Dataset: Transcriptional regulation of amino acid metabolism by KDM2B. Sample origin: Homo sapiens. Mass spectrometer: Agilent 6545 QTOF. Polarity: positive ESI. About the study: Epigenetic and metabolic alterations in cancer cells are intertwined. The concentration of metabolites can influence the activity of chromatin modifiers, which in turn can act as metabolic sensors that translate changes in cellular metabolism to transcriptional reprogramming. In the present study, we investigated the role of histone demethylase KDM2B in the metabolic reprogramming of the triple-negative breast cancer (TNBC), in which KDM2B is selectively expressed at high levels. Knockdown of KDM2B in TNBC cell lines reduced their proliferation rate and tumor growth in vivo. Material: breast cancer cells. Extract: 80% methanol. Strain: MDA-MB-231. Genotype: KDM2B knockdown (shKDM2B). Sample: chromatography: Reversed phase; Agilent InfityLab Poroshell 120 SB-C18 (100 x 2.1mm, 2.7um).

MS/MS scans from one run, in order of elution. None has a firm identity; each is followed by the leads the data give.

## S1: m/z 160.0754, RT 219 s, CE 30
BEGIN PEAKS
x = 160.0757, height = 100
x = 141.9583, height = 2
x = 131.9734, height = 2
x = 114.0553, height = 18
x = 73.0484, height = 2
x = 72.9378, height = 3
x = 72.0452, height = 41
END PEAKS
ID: Ion formula probably C10H10NO+.
Assigned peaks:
- 160.0757 precursor
- 72.0452 C3H6NO+ (loss of C7H4)

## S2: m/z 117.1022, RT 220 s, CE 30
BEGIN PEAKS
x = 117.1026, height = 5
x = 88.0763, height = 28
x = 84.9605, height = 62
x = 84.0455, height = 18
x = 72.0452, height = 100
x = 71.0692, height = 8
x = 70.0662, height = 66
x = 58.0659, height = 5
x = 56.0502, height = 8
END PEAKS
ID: Likely formula C5H12N2O ([M+H]+, ion C5H13N2O+). The spectrum may be mixed.
Assigned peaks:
- 117.1026 precursor
- 88.0763 C4H10NO+ (loss of CH3N)
- 72.0452 C3H6NO+ (loss of C2H7N)
- 70.0662 C4H8N+ (loss of CH5NO)
- 58.0659 C3H8N+ (loss of C2H5NO)
- 56.0502 C3H6N+ (loss of C2H7NO)
Structure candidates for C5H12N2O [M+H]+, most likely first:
- Tetramethylurea, CN(C)C(=O)N(C)C, p=39%
- other, p=61%

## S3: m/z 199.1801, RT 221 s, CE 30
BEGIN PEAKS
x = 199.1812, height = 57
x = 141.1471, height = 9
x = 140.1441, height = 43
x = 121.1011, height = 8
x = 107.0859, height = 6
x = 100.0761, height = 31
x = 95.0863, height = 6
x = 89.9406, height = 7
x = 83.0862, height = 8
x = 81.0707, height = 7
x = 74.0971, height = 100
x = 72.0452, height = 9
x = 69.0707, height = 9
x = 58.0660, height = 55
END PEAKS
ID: Ion formula probably C11H23N2O+.
Assigned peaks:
- 199.1812 precursor
- 140.1441 C9H18N+ (loss of C2H5NO)
- 121.1011 C9H13+ (loss of C2H10N2O)
- 107.0859 C8H11+ (loss of C3H12N2O)
- 100.0761 C5H10NO+ (loss of C6H13N)
- 95.0863 C7H11+
- 83.0862 C6H11+
- 81.0707 C6H9+
- 74.0971 C4H12N+
- 72.0452 C3H6NO+
- 69.0707 C5H9+
- 58.0660 C3H8N+

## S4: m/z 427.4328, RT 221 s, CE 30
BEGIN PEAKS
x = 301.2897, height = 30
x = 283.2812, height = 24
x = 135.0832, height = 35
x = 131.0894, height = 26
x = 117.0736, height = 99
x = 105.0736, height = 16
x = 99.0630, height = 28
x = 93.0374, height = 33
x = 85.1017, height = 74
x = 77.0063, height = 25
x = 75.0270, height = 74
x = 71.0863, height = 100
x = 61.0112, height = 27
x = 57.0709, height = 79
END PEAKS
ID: By mass alone: 85.1017 C6H13+, 71.0863 C5H11+. No formula scored well. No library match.

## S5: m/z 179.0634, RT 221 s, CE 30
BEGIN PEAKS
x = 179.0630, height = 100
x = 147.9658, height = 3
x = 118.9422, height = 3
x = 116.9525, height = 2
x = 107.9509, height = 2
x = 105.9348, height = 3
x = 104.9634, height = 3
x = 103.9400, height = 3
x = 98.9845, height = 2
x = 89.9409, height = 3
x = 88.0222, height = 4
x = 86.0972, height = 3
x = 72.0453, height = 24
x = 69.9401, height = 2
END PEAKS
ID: Likely inorganic or metal-containing ion.

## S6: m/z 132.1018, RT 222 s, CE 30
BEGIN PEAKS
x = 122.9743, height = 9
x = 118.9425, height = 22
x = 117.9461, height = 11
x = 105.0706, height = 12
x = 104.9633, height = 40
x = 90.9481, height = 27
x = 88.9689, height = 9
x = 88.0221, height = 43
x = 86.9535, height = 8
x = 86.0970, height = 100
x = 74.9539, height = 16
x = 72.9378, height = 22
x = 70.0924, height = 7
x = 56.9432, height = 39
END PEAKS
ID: Ion formula C6H14NO2+; adduct and structure open. Much of the strong signal is not assigned to this ion.

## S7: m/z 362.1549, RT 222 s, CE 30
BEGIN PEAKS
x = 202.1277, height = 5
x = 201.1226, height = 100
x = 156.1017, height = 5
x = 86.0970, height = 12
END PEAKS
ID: Ion formula probably C14H24N3O8+. The call may need more than this one scan.

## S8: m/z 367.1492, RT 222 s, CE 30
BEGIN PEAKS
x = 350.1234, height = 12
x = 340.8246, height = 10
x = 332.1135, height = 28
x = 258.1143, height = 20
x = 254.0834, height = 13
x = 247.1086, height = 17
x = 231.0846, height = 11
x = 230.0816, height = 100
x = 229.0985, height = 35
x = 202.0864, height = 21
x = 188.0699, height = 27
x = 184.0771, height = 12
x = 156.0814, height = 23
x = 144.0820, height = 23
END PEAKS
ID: Tentatively Tryptophan 2-C-mannoside, NC(Cc1c(C2OC(CO)C(O)C(O)C2O)[nH]c2ccccc12)C(=O)O (C17H22N2O7, [M+H]+).
Assigned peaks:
- 332.1135 C17H18NO6+ (loss of H2O + NH3)
- 258.1143 C15H16NO3+
- 247.1086 C13H15N2O3+
- 230.0816 C13H12NO3+
- 229.0985 C13H13N2O2+
- 202.0864 C12H12NO2+
- 184.0771 C12H10NO+
- 156.0814 C11H10N+
- 144.0820 C10H10N+
Structure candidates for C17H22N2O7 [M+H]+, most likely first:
- Tryptophan 2-C-mannoside, NC(Cc1c(C2OC(CO)C(O)C(O)C2O)[nH]c2ccccc12)C(=O)O, p=60%
- O=C(O)C1Cc2c([nH]c3ccccc23)C(C(O)C(O)C(O)C(O)CO)N1, p=14%
- 1-beta-D-Glucopyranosyl-L-tryptophan, NC(Cc1cn(C2OC(CO)C(O)C(O)C2O)c2ccccc12)C(=O)O, p=4%
- other, p=22%

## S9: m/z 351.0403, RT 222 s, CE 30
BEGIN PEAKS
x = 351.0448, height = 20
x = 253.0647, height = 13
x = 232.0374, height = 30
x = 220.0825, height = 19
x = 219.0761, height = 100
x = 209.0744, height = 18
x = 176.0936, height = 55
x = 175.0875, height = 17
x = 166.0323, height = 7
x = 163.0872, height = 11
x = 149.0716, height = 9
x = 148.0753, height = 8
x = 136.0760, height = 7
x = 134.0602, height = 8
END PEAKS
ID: Ion formula probably C11H16N2O7PS+.

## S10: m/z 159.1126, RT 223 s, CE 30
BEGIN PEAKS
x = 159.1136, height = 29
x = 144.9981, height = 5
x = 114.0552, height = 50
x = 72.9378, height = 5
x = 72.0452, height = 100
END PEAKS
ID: [M+H]+ of C7H14N2O2; a weak lead is N,N-dimethylmorpholine-4-carboxamide, CN(C)C(=O)N1CCOCC1 or something close to it.
Assigned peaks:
- 159.1136 precursor
- 114.0552 C5H8NO2+ (loss of C2H7N)
- 72.0452 C3H6NO+ (loss of C4H9NO)
Structure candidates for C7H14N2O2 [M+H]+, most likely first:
- N,N-dimethylmorpholine-4-carboxamide, CN(C)C(=O)N1CCOCC1, p=40%
- other, p=60%

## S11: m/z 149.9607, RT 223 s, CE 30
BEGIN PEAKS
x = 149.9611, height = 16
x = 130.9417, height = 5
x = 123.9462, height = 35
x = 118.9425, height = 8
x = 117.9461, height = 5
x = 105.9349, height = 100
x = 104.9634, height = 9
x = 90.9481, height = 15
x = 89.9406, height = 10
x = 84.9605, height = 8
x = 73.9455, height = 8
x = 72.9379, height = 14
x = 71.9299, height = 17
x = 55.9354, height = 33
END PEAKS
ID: Likely inorganic or metal-containing ion.

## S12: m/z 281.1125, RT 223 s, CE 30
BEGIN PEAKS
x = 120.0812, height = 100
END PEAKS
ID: Likely H-phe-asp-oh, NC(Cc1ccccc1)C(=O)NC(CC(=O)O)C(=O)O or a close isomer (C13H16N2O5, [M+H]+). Likely class: Carboxylic acids and derivatives.
Assigned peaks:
- 120.0812 C8H10N+
Structure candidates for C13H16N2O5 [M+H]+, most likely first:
- H-phe-asp-oh, NC(Cc1ccccc1)C(=O)NC(CC(=O)O)C(=O)O, p=77%
- other, p=23%

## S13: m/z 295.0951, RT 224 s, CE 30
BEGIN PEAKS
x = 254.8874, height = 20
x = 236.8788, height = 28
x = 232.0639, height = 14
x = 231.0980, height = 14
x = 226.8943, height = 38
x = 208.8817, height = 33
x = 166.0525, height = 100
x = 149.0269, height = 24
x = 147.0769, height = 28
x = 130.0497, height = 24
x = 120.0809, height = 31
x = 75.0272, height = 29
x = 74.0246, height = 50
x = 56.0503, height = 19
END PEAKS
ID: Ion formula C10H19N2O6S+; adduct and structure open.
Assigned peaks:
- 232.0639 C9H14NO4S+ (loss of CH5NO2)
- 231.0980 C9H15N2O5+ (loss of CH4OS)
- 149.0269 C5H9O3S+
- 147.0769 C5H11N2O3+
- 130.0497 C5H8NO3+
- 120.0809 C8H10N+
- 75.0272 C3H7S+
- 74.0246 C2H4NO2+
- 56.0503 C3H6N+

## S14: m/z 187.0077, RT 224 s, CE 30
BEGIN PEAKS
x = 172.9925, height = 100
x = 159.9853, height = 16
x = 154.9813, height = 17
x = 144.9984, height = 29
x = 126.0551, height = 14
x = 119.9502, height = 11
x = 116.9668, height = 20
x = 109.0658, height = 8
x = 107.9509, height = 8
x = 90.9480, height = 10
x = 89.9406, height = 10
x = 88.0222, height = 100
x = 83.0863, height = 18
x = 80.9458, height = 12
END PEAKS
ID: No formula scored well. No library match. The spectrum may be mixed.

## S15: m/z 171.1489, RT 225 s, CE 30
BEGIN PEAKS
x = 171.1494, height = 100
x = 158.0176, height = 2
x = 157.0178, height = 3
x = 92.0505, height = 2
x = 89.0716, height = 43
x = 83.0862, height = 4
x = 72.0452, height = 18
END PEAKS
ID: Tentatively 3-Cyclohexyl-1,1-dimethylurea, CN(C)C(=O)NC1CCCCC1 (C9H18N2O, [M+H]+).
Assigned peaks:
- 171.1494 precursor
- 92.0505 C6H6N+ (loss of C3H13NO)
- 89.0716 C3H9N2O+ (loss of C6H10)
- 83.0862 C6H11+ (loss of C3H8N2O)
- 72.0452 C3H6NO+ (loss of C6H13N)
Structure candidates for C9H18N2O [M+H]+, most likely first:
- 3-Cyclohexyl-1,1-dimethylurea, CN(C)C(=O)NC1CCCCC1, p=65%
- other, p=35%
